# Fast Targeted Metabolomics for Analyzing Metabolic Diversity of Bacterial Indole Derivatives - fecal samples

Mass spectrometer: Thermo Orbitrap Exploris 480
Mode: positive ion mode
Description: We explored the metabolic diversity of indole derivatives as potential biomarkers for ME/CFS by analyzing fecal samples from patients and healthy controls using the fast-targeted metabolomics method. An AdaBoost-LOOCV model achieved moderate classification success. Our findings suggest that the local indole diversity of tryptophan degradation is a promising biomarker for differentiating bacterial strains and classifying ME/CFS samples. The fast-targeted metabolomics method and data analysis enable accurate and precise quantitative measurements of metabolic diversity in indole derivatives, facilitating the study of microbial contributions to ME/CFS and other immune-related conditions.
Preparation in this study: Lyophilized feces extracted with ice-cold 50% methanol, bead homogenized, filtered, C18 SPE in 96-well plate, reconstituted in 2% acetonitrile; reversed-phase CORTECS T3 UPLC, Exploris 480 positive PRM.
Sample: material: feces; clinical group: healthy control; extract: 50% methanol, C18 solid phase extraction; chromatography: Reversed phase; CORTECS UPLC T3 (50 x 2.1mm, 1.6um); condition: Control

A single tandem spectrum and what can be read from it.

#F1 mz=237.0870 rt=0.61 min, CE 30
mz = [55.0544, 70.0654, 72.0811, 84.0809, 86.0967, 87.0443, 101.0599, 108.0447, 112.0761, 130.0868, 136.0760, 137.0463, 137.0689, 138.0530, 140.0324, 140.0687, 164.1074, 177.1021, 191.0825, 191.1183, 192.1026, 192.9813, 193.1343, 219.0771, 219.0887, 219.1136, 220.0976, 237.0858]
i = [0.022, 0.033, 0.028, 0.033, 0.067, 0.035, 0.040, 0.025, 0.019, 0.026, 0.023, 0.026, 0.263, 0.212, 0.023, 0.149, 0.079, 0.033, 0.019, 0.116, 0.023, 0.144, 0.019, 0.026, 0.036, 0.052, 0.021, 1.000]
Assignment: Ion formula probably C11H13N2O4+. A better scan would help confirm this.
